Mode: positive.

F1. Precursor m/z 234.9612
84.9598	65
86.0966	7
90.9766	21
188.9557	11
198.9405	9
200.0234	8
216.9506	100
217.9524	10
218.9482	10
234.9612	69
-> Likely inorganic or metal-containing ion. Eluted at 0.2 min.

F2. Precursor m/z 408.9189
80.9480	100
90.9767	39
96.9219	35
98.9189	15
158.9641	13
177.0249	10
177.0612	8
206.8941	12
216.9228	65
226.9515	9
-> Likely inorganic or metal-containing ion. Eluted at 0.2 min.

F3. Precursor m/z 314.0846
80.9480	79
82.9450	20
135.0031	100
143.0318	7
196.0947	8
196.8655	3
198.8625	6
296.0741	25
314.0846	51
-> Ion formula C11H17NNaO8+; adduct and structure open. This ion alone may not settle the call. Some main peaks are unassigned, so the spectrum may be mixed. Eluted at 0.3 min.

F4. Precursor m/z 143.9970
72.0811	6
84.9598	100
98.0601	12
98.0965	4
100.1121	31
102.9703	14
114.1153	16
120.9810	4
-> No confident match or formula. Eluted at 0.4 min.

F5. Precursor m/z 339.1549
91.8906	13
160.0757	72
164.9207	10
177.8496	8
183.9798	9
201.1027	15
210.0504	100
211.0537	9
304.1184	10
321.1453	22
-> Ion C16H23N2O6+, likely [M+H]+ of C16H22N2O6; structure open. Eluted at 0.5 min.

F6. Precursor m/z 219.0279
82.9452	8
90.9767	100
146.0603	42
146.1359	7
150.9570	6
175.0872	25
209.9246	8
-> Tentative composition C7H8KN4O2+. This ion alone may not settle the call. Some main peaks are unassigned, so the spectrum may be mixed. Eluted at 1.1 min.

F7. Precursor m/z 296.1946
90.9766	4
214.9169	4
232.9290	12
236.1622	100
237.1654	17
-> Tentative composition C13H27N3NaO3+. This ion alone may not settle the call. Eluted at 3.1 min.
Annotated peaks: m/z 236.1622 C12H23NNaO2+ (loss of CH4N2O)

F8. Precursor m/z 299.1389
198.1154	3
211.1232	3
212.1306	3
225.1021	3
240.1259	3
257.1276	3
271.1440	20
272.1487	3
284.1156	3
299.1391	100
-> Ion C17H19N2O3+, likely [M+H]+ of C17H18N2O3; structure open. A better scan would help confirm this. Eluted at 3.8 min.
Annotated peaks: m/z 198.1154 C13H14N2+•; m/z 211.1232 C14H15N2+ (loss of C3H4O3); m/z 212.1306 C14H16N2+•; m/z 225.1021 C14H13N2O+ (loss of C3H6O2); m/z 240.1259 C15H16N2O+•; m/z 271.1440 C16H19N2O2+ (loss of CO); m/z 284.1156 C16H16N2O3+•; m/z 299.1391 C17H19N2O3+ (precursor)

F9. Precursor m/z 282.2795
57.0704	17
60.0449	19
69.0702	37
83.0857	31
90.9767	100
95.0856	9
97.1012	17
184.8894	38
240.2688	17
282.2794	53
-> Ion formula C18H36NO+; adduct and structure open. Eluted at 7.0 min.

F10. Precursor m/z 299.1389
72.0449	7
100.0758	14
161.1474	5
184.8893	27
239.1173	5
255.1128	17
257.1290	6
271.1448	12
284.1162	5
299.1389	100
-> Tentative composition C17H19N2O3+. A better scan would help confirm this. Eluted at 7.4 min.
Annotated peaks: m/z 72.0449 C3H6NO+; m/z 100.0758 C5H10NO+; m/z 239.1173 C15H15N2O+ (loss of C2H4O2); m/z 255.1128 C15H15N2O2+ (loss of C2H4O); m/z 257.1290 C15H17N2O2+ (loss of C2H2O); m/z 271.1448 C16H19N2O2+ (loss of CO); m/z 284.1162 C16H16N2O3+•; m/z 299.1389 C17H19N2O3+ (precursor)

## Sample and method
Sample origin: Homo sapiens
Instrument: Q Exactive
Material: serum
Study: U19 T1000 Serum Untargeted Metabolomics
Tags: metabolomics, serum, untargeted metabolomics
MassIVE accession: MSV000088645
